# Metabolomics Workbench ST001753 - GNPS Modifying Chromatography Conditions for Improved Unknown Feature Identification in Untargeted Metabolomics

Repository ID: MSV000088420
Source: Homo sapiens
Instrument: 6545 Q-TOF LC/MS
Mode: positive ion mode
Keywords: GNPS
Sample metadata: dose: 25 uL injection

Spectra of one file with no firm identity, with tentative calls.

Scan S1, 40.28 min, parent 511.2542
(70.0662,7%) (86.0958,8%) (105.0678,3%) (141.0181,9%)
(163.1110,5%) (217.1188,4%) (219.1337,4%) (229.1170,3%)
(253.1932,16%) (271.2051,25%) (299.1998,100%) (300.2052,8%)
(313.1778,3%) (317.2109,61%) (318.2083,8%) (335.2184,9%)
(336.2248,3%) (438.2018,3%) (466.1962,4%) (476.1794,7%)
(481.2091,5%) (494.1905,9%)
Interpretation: Small ions: 141.0181 C6H5O4+, 86.0958 C5H12N+. Formula: undetermined. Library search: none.

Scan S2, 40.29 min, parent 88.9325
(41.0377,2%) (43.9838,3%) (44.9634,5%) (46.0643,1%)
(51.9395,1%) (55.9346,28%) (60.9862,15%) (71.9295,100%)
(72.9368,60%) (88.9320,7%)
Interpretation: Reads as inorganic or metal-containing ion.

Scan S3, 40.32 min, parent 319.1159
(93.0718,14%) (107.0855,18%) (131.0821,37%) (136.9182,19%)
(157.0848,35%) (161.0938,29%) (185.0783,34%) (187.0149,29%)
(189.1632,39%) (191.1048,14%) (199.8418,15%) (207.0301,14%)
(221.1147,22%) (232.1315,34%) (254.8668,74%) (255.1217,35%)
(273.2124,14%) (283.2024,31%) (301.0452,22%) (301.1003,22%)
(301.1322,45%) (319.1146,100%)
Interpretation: Ion formula probably C15H20NaO6+.

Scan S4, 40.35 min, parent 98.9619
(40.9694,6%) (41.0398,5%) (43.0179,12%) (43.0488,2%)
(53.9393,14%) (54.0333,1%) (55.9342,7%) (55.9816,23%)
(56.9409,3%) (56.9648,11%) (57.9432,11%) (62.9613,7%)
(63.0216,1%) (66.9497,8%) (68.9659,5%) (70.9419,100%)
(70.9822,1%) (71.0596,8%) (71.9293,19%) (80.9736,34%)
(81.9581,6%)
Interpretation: Reads as inorganic or metal-containing ion.

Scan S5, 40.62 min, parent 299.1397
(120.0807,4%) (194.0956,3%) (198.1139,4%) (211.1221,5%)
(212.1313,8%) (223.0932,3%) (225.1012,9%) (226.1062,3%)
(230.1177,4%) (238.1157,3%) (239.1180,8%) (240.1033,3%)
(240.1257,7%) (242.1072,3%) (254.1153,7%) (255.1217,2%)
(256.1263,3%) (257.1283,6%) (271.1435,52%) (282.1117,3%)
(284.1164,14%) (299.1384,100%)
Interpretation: The ion is C17H19N2O3+. A better scan would help confirm this.
Annotated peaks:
  299.1384 = precursor
  282.1117 = C17H16NO3+
  271.1435 = C16H19N2O2+
  257.1283 = C15H17N2O2+
  240.1257 = C15H16N2O+•
  239.1180 = C15H15N2O+
  230.1177 = C14H16NO2+
  225.1012 = C14H13N2O+
  212.1313 = C14H16N2+•
  211.1221 = C14H15N2+
  194.0956 = C14H12N+
  120.0807 = C8H10N+

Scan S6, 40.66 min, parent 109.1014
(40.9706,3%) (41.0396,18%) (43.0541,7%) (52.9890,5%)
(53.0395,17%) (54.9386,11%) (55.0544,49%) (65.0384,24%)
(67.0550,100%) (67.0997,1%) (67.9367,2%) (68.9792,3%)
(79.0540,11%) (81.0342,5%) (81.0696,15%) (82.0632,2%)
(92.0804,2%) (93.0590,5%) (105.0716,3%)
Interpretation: Ion formula probably C8H13+. This spectrum alone may not be enough to confirm it.
Annotated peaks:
  81.0696 = C6H9+
  79.0540 = C6H7+
  67.0550 = C5H7+
  65.0384 = C5H5+
  55.0544 = C4H7+
  53.0395 = C4H5+
  43.0541 = C3H7+

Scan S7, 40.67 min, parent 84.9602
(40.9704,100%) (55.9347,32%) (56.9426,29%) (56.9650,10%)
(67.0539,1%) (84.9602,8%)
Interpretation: Reads as inorganic or metal-containing ion.

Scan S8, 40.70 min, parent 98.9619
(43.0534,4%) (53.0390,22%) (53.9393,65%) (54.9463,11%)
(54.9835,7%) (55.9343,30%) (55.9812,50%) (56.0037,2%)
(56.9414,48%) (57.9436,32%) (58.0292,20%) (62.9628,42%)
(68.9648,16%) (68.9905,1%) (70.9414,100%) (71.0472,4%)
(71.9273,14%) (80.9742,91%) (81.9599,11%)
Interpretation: Reads as inorganic or metal-containing ion.

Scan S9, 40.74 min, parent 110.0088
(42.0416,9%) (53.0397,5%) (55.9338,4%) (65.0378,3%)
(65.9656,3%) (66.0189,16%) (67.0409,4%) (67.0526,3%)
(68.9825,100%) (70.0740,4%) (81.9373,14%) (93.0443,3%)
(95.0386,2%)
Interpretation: Reads as inorganic or metal-containing ion.

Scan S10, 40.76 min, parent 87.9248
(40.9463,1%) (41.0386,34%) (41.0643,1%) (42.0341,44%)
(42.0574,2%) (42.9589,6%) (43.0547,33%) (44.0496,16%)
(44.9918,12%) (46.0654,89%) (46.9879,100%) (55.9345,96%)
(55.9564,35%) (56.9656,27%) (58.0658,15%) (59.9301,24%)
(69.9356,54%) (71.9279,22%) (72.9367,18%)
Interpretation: Losses from the precursor: CO to 59.9301. Formula: undetermined. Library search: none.

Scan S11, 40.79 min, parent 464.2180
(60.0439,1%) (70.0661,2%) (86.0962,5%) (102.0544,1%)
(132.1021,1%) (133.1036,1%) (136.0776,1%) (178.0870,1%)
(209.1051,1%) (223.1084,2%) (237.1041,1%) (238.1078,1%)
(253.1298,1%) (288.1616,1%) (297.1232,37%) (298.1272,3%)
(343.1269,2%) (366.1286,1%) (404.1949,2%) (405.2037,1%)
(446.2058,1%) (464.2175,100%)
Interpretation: C26H30N3O5+; most likely C26H29N3O5 as [M+H]+. No structure assigned. Likely class: Tetrapyrroles and derivatives.
Annotated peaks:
  464.2175 = precursor
  297.1232 = C17H17N2O3+
  223.1084 = C11H15N2O3+
  86.0962 = C5H12N+

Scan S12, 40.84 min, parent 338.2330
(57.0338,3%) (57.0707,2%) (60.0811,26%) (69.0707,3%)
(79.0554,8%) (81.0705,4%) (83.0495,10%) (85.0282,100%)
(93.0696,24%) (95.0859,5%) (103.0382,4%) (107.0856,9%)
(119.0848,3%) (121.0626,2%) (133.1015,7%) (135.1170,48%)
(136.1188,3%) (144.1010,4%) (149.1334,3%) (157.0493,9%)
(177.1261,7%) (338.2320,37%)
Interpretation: C19H32NO4+; most likely C19H31NO4 as [M+H]+. No structure assigned.
Annotated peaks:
  338.2320 = precursor
  157.0493 = C7H9O4+
  144.1010 = C7H14NO2+
  135.1170 = C10H15+
  133.1015 = C10H13+
  107.0856 = C8H11+
  103.0382 = C4H7O3+
  95.0859 = C7H11+
  93.0696 = C7H9+
  85.0282 = C4H5O2+
  83.0495 = C5H7O+
  81.0705 = C6H9+
  60.0811 = C3H10N+

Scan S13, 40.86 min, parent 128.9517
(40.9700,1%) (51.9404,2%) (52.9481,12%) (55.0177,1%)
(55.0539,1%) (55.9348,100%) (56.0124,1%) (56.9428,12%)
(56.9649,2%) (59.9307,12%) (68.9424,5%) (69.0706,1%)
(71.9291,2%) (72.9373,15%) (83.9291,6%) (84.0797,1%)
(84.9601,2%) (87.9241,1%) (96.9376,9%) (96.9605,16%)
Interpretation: Reads as inorganic or metal-containing ion.

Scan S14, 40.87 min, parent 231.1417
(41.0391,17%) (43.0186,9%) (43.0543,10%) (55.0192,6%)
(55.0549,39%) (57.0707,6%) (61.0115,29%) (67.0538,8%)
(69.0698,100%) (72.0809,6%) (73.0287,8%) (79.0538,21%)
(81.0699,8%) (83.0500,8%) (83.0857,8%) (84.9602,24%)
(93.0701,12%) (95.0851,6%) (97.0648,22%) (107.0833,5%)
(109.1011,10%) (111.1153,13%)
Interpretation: Ion formula probably C12H23O2S+. This spectrum alone may not be enough to confirm it.
Annotated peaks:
  109.1011 = C8H13+
  97.0648 = C6H9O+
  95.0851 = C7H11+
  93.0701 = C7H9+
  83.0857 = C6H11+
  83.0500 = C5H7O+
  81.0699 = C6H9+
  79.0538 = C6H7+
  73.0287 = C3H5O2+
  69.0698 = C5H9+
  67.0538 = C5H7+
  61.0115 = C2H5S+
  57.0707 = C4H9+
  55.0549 = C4H7+
  43.0543 = C3H7+
  43.0186 = C2H3O+
  41.0391 = C3H5+

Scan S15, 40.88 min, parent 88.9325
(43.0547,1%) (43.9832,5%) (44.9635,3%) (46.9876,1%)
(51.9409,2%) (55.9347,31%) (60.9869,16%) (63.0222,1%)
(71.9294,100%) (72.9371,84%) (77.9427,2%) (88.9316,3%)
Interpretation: Reads as inorganic or metal-containing ion.

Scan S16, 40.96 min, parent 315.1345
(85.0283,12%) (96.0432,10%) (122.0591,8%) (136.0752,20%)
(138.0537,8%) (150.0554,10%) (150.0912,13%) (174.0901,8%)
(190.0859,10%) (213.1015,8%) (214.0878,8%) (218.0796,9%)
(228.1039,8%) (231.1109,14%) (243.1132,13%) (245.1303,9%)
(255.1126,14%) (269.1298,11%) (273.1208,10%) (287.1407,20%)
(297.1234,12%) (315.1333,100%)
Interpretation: C17H19N2O4+; most likely C17H18N2O4 as [M+H]+. No structure assigned.
Annotated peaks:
  315.1333 = precursor
  297.1234 = C17H17N2O3+
  255.1126 = C15H15N2O2+
  243.1132 = C14H15N2O2+
  213.1015 = C13H13N2O+
  190.0859 = C11H12NO2+
  150.0912 = C9H12NO+
  150.0554 = C8H8NO2+
  136.0752 = C8H10NO+
  122.0591 = C7H8NO+
  85.0283 = C4H5O2+

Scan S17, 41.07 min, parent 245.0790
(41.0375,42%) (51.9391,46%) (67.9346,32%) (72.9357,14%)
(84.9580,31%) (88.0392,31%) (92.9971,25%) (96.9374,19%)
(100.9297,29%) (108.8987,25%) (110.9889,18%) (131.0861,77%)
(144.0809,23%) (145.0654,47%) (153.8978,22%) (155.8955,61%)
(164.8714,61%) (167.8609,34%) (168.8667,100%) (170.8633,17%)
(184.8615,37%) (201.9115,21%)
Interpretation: Small ions: 88.0392 C3H6NO2+. Formula: undetermined. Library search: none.

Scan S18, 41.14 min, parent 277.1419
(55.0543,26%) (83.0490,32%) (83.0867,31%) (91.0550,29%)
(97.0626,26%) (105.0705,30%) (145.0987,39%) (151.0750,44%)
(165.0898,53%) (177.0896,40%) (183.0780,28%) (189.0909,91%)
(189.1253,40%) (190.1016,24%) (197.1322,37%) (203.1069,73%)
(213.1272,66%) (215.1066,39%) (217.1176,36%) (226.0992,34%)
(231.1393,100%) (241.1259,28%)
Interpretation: Ion formula probably C14H22NaO4+.

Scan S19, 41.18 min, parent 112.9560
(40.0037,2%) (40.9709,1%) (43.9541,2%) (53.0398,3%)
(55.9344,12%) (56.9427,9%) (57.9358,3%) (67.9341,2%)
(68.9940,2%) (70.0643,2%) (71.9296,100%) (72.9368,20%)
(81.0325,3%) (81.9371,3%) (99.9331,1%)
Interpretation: Reads as inorganic or metal-containing ion.

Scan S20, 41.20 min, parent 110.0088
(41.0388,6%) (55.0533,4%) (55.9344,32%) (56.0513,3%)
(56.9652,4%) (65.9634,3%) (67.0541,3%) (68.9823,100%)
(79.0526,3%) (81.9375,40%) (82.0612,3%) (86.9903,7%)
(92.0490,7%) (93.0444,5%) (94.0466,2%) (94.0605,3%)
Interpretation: Reads as inorganic or metal-containing ion.

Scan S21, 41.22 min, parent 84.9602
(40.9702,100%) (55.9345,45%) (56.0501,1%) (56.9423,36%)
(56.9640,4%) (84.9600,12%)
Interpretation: Reads as inorganic or metal-containing ion.

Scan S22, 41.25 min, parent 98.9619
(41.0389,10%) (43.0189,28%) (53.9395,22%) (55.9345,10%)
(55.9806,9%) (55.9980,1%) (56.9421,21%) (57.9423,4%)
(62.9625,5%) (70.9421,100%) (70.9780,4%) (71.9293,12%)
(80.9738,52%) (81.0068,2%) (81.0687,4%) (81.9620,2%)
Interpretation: Reads as inorganic or metal-containing ion.
